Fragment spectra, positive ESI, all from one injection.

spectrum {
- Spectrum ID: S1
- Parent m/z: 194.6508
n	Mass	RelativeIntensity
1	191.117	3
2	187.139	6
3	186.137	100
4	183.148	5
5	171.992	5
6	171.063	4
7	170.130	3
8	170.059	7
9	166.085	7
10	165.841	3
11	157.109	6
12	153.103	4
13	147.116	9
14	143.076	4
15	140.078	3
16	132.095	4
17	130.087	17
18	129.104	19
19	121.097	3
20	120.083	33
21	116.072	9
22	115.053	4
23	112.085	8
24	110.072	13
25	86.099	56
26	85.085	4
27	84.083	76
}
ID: Unknown. Retention time: 207 s.

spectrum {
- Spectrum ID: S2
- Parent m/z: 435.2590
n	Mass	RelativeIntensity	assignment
1	435.256	10
2	433.740	9
3	433.245	12
4	431.263	6
5	330.189	6
6	329.684	29
7	329.184	100	C14H25N4O5+
8	326.208	30	C16H28N3O4+
9	318.181	23	C17H24N3O3+
10	263.141	29	C14H19N2O3+
11	229.155	38	C11H21N2O3+
12	227.104	15	C10H15N2O4+
13	215.141	10	C10H19N2O3+
14	214.162	7
15	213.160	35	C11H21N2O2+
16	211.144	16	C11H19N2O2+
17	204.135	8	C8H18N3O3+
18	199.108	13	C9H15N2O3+
19	186.169	8
20	185.166	56	C10H21N2O+
21	183.149	15	C10H19N2O+
22	147.113	6	C6H15N2O2+
23	143.118	6	C7H15N2O+
24	129.103	9	C6H13N2O+
25	120.083	21
26	116.072	17	C5H10NO2+
27	110.072	5	C5H8N3+
28	86.099	23
}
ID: Likely formula C22H34N4O5 ([M+H]+, ion C22H35N4O5+). This scan alone may not settle the call. Confidence 0.84. Retention time: 214 s.

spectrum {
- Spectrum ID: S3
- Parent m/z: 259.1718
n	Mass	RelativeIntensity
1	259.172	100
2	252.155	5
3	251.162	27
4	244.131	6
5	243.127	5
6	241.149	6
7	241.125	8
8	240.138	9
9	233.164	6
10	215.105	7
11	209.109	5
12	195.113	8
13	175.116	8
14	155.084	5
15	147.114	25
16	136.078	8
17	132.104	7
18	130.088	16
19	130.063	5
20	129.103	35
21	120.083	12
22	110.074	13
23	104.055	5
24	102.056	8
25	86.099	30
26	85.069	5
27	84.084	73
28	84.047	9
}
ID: Not annotated. Retention time: 207 s.

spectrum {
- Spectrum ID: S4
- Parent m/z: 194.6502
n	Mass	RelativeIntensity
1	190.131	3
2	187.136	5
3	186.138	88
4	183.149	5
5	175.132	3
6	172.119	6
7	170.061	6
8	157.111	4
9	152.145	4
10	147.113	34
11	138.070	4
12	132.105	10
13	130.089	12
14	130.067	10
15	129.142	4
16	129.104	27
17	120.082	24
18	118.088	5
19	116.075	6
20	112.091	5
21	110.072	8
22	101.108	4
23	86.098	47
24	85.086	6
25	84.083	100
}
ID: No confident match or formula. Retention time: 209 s.

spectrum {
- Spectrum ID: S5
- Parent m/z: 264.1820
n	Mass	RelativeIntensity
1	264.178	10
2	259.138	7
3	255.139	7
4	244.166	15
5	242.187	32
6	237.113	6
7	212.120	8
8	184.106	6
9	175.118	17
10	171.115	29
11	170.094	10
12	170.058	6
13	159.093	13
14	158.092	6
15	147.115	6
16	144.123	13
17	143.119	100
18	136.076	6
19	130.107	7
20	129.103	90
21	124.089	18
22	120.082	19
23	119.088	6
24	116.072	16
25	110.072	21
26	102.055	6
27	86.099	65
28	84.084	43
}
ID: Fragments with one fitting formula: 159.093 C10H11N2+, 143.119 C7H15N2O+, 102.055 C4H8NO2+. Retention time: 216 s.

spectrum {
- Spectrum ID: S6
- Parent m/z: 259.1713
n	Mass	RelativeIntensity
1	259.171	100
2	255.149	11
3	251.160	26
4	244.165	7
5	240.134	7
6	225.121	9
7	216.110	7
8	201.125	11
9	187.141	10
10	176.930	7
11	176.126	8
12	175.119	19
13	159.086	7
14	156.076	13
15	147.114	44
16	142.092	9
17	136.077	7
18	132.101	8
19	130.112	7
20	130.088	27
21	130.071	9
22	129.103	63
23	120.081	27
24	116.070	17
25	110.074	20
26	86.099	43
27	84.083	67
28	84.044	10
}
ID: No annotation. Retention time: 209 s.

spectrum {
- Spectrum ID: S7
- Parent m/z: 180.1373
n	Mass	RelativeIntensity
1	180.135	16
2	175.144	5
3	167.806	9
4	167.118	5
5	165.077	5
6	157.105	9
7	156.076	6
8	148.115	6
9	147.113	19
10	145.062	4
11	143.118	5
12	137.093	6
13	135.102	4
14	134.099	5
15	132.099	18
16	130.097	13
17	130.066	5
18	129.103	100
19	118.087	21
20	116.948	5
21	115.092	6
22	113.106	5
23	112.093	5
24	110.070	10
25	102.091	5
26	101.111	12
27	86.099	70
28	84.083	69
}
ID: Fragments with one fitting formula: 118.087 C5H12NO2+. Retention time: 209 s.

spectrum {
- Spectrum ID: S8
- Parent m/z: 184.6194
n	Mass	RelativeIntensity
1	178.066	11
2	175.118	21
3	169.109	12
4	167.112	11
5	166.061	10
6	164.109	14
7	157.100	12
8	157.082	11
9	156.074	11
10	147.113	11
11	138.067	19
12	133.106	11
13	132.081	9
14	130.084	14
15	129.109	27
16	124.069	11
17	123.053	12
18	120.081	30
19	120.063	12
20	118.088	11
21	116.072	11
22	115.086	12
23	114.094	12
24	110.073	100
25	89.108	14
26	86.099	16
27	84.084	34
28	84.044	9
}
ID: Unassigned. Retention time: 211 s.

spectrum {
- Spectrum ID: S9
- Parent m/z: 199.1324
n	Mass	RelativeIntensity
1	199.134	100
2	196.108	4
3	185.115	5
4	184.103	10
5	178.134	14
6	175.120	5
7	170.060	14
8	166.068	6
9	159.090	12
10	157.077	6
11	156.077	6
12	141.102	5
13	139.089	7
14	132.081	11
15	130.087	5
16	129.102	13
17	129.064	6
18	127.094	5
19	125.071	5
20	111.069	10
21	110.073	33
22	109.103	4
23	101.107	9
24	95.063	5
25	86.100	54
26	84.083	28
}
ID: Fragments with one fitting formula: 130.087 C6H12NO2+. Retention time: 212 s.

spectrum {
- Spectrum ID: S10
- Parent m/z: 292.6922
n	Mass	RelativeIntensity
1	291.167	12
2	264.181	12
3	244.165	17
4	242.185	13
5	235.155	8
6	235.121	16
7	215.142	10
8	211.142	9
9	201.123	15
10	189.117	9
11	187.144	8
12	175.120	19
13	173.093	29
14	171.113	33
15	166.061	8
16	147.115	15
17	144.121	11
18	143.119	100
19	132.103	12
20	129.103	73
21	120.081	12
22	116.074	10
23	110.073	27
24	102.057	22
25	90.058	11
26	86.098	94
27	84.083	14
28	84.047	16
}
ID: No annotation. Retention time: 204 s.

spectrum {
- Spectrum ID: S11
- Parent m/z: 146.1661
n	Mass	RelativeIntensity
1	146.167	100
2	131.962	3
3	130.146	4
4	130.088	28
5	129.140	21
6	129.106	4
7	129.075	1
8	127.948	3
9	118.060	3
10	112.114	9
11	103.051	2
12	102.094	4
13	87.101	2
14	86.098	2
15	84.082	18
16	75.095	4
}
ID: Mass differences fit NH3 to 129.140. Fragments with one fitting formula: 129.140 C7H17N2+. Retention time: 212 s.

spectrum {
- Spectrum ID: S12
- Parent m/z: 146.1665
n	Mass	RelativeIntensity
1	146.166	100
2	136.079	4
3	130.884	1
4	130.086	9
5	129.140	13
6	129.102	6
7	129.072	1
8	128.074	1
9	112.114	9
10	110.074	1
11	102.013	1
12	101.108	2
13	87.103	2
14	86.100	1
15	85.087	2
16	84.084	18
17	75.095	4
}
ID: Mass differences fit NH3 to 129.140, C2H7N to 101.108. Fragments with one fitting formula: 101.108 C5H13N2+. Retention time: 210 s.

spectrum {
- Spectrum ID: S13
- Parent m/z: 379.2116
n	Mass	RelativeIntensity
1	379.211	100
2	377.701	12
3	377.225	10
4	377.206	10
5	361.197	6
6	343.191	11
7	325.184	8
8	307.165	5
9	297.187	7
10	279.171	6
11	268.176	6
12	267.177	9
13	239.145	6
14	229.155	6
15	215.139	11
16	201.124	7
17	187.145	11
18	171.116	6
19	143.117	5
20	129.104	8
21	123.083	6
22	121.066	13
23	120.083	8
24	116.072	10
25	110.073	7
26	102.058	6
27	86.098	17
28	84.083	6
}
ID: Mass differences fit 2 H2O to 343.191. Fragments with one fitting formula: 116.072 C5H10NO2+. Retention time: 208 s.

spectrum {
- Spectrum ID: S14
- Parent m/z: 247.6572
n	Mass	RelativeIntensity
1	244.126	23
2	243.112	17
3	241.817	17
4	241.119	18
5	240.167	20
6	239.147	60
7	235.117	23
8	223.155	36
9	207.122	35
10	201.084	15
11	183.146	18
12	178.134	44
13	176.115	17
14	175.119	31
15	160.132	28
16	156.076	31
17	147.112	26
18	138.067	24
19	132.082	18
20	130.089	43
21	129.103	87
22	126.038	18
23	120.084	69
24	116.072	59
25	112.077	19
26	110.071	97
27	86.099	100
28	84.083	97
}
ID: Not annotated. Retention time: 214 s.

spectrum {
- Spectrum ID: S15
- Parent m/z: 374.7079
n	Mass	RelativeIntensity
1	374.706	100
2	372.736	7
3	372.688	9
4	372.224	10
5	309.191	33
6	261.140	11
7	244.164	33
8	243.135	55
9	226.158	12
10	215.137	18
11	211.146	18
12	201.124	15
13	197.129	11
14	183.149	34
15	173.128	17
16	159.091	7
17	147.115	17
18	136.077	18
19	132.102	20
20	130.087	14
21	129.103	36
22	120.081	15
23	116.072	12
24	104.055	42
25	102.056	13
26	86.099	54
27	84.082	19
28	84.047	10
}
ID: Fragments with one fitting formula: 136.077 C8H10NO+, 130.087 C6H12NO2+, 129.103 C6H13N2O+, 120.081 C8H10N+, 102.056 C4H8NO2+, 84.082 C5H10N+. Possible markers: 136.077 (tyrosine immonium), 120.081 (phenylalanine immonium), 84.082 (lysine or pipecolate immonium). Retention time: 214 s.

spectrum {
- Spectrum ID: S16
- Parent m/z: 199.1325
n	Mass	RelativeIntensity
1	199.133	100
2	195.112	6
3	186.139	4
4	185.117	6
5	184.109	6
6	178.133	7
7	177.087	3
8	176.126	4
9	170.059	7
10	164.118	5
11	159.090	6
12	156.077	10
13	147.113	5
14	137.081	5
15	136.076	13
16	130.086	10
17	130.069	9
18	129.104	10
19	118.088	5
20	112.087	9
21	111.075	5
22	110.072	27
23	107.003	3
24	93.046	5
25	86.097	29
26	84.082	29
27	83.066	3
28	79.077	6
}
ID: Fragments with one fitting formula: 156.077 C6H10N3O2+. Retention time: 211 s.

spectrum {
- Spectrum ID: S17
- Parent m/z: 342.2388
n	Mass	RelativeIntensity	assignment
1	342.239	100	C17H32N3O4+ (precursor)
2	340.691	4
3	244.167	2
4	231.170	2
5	230.158	9
6	229.155	75	C11H21N2O3+
7	227.176	6	C12H23N2O2+
8	213.160	10	C11H21N2O2+
9	212.144	2
10	211.145	16	C11H19N2O2+
11	201.122	2
12	199.180	3
13	185.164	5
14	183.149	8	C10H19N2O+
15	132.103	2
16	129.105	2
17	110.073	2
18	86.099	15
19	84.045	2
}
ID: [M+H]+ of C17H31N3O4; a weak lead is diprotin A, CCC(C)C(N)C(=O)N1CCCC1C(=O)NC(C(=O)O)C(C)CC or something close to it. Confidence 0.61. Retention time: 207 s.
Chance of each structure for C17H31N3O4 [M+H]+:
  diprotin A, CCC(C)C(N)C(=O)N1CCCC1C(=O)NC(C(=O)O)C(C)CC, p=16%
  none of these, p=84%

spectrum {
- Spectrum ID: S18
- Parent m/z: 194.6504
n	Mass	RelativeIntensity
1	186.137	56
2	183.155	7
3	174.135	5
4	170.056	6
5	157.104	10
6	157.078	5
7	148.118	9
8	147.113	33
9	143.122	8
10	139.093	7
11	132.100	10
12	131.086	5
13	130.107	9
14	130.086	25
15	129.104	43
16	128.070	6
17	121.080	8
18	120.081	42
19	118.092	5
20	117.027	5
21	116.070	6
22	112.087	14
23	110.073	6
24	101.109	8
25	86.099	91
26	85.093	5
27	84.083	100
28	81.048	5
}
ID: Unknown. Retention time: 205 s.

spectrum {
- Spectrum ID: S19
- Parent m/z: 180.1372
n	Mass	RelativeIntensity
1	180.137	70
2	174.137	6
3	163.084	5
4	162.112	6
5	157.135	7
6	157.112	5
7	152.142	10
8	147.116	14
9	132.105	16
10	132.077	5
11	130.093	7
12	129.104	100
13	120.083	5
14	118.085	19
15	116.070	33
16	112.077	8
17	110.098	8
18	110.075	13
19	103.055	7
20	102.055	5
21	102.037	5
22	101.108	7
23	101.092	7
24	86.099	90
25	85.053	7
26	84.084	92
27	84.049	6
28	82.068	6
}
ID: Fragments with one fitting formula: 101.108 C5H13N2+. Retention time: 206 s.

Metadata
Source: Mus musculus
MS platform: maXis
Preparation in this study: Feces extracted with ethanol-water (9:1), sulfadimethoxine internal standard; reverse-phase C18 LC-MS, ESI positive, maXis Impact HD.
Extract: ethanol-water (9:1)
Strain: C57Bl/6
Material: feces
Time: 11 months
Antibiotics: none
Method: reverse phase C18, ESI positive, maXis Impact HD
Genotype: Cd8a knockout
Health: SI, NASH, obese, CD8KO
Treatment: high-fat diet
Dataset: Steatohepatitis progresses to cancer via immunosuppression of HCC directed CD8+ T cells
